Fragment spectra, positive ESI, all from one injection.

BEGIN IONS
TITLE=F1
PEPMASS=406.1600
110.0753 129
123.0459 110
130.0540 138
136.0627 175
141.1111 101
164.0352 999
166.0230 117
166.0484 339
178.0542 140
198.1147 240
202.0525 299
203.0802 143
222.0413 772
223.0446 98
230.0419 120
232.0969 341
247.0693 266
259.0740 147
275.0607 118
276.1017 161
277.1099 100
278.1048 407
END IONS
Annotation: Ion formula probably C19H24N3O7+. It comes off at 2.9 min.
Fragment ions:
  136.0627 C7H8N2O+•
  164.0352 C8H6NO3+
  198.1147 C13H14N2+•
  222.0413 C10H8NO5+
  230.0419 C7H8N3O6+
  232.0969 C13H14NO3+
  247.0693 C9H13NO7+•
  259.0740 C16H9N3O+•
  276.1017 C18H14NO2+
  277.1099 C18H15NO2+•
  278.1048 C17H14N2O2+•

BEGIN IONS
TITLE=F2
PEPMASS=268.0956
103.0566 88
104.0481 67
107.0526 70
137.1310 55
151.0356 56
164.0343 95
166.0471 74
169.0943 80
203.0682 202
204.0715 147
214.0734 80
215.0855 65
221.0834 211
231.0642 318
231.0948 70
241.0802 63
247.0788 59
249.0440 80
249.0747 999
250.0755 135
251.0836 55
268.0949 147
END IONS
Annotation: Ion formula probably C16H14NO3+. Possibly formed in the source. Much of the strong signal is not assigned to this ion. It comes off at 3.6 min.

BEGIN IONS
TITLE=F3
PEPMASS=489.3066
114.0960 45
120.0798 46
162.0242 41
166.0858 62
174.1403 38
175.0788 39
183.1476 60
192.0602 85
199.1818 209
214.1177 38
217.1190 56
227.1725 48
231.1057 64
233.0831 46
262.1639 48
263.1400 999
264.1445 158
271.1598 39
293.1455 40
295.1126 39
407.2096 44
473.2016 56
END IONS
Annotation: C26H41N4O5+; most likely C26H40N4O5 as [M+H]+. No structure assigned. It comes off at 3.7 min.
Fragment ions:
  166.0858 C9H12NO2+
  199.1818 C11H23N2O+
  217.1190 C9H17N2O4+
  233.0831 C14H9N4+
  263.1400 C14H19N2O3+
Structure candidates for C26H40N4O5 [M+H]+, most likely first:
  0.04 CCC(C)C(N)C(=O)NC(CC(C)C)C(=O)N1CCCC1C(=O)NC(Cc1ccccc1)C(=O)O (in silico)
  0.03 CC(C)CC(N)C(=O)NC(CC(C)C)C(=O)N1CCCC1C(=O)NC(Cc1ccccc1)C(=O)O (in silico)
  0.03 CCC(C)C(NC(=O)C(N)CC(C)C)C(=O)N1CCCC1C(=O)NC(Cc1ccccc1)C(=O)O (in silico)
  0.90 something else

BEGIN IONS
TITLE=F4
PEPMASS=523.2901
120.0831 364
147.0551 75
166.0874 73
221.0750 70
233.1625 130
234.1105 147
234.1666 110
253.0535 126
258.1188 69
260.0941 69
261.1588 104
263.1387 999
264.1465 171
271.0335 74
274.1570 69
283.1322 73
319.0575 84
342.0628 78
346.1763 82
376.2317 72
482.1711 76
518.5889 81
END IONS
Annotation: C29H39N4O5+; most likely C29H38N4O5 as [M+H]+. No structure assigned. This scan alone may not settle the call. It comes off at 3.8 min.
Fragment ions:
  147.0551 C8H7N2O+
  166.0874 C9H12NO2+
  234.1105 C11H14N4O2+•
  261.1588 C15H21N2O2+
  263.1387 C14H19N2O3+
  264.1465 C14H20N2O3+•
  346.1763 C18H24N3O4+
Structure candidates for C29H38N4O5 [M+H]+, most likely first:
  0.09 CCC(C)C(NC(=O)C(N)Cc1ccccc1)C(=O)N1CCCC1C(=O)NC(Cc1ccccc1)C(=O)O (in silico)
  0.08 CC(C)CC(NC(=O)C(N)Cc1ccccc1)C(=O)N1CCCC1C(=O)NC(Cc1ccccc1)C(=O)O (in silico)
  0.83 something else

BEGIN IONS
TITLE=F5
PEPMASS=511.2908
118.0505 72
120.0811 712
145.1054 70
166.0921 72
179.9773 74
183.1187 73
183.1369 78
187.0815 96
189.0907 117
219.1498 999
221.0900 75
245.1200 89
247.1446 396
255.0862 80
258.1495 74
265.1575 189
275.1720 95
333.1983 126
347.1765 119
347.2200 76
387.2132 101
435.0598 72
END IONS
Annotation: C28H39N4O5+; most likely C28H38N4O5 as [M+H]+. No structure assigned. It comes off at 4.4 min.
Fragment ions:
  118.0505 C4H8NO3+
  120.0811 C8H10N+
  189.0907 C12H13O2+
  219.1498 C13H19N2O+
  247.1446 C14H19N2O2+
  258.1495 C16H20NO2+
  265.1575 C17H19N3+•
  275.1720 C11H23N4O4+
  333.1983 C22H25N2O+
  347.1765 C22H23N2O2+
Structure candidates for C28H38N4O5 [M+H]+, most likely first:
  0.21 Bilaid A, CC(C)C(NC(=O)C(N)Cc1ccccc1)C(=O)NC(C(=O)NC(Cc1ccccc1)C(=O)O)C(C)C
  0.04 CCCC(NC(=O)C(Cc1ccccc1)NC(=O)C(NC(=O)C(N)Cc1ccccc1)C(C)C)C(=O)O (in silico)
  0.75 something else

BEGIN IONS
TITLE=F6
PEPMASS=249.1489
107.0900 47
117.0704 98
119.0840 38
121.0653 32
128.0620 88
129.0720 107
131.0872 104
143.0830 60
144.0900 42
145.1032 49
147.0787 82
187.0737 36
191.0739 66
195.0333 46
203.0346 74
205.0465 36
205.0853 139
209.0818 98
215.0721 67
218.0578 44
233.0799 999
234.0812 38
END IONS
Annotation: Ion formula probably C15H21O3+. Much of the strong signal is not assigned to this ion. It comes off at 4.4 min.

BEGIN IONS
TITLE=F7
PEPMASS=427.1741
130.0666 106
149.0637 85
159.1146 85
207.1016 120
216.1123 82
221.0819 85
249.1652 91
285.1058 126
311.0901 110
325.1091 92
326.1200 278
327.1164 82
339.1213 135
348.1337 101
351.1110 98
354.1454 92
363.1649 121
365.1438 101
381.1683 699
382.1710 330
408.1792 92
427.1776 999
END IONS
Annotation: Mass differences fit CH2O2 to 381.1683. It comes off at 4.6 min.

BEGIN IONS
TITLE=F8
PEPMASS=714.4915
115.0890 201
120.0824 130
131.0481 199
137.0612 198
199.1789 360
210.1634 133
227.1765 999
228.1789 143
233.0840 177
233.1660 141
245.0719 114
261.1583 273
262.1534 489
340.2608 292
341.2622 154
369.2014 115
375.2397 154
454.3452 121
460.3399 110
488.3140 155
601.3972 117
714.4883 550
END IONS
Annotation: Ion formula probably C38H64N7O6+. It comes off at 5.0 min.
Fragment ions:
  131.0481 C7H5N3+•
  227.1765 C12H23N2O2+
  233.0840 C16H11NO+•
  233.1660 C14H21N2O+
  245.0719 C16H9N2O+
  340.2608 C18H34N3O3+
  375.2397 C20H31N4O3+
  488.3140 C27H42N3O5+
  601.3972 C33H53N4O6+
  714.4883 precursor

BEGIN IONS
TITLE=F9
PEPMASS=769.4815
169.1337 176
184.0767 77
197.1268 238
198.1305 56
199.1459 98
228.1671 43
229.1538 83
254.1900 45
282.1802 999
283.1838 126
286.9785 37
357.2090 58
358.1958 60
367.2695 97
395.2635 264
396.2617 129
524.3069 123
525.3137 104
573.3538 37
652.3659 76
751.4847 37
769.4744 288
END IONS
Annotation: Ion formula probably C36H65N8O10+. It comes off at 6.6 min.
Fragment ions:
  169.1337 C9H17N2O+
  184.0767 C12H10NO+
  254.1900 C18H24N+
  652.3659 C30H50N7O9+
  769.4744 precursor

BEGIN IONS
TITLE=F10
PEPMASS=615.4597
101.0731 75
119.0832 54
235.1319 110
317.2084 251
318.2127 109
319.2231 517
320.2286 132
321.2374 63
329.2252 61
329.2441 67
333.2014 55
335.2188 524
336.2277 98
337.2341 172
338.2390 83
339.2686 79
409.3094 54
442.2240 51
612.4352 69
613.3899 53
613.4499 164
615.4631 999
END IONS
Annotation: Ion formula probably C36H64NaO6+. It comes off at 8.2 min.

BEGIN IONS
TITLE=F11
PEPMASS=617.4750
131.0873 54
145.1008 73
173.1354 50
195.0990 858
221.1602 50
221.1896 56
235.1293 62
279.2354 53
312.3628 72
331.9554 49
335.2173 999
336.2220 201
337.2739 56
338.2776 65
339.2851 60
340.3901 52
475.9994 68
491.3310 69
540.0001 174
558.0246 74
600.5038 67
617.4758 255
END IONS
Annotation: C36H66NaO6+; most likely C36H66O6 as [M+Na]+. No structure assigned. It comes off at 8.8 min.

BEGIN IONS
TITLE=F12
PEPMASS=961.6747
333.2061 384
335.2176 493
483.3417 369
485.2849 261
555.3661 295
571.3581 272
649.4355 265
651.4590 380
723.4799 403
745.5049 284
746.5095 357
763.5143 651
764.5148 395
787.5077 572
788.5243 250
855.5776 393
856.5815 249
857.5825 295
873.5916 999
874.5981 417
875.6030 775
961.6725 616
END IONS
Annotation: No confident match or formula. It comes off at 9.6 min.

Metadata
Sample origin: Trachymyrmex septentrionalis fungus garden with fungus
Instrument: maXis
Study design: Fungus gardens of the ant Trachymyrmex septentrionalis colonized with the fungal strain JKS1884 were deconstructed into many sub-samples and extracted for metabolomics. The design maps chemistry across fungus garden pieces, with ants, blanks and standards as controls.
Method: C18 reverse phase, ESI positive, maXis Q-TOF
Extract: dichloromethane-methanol 2:1
Strain: JKS1884
Material: fungus garden
Dataset: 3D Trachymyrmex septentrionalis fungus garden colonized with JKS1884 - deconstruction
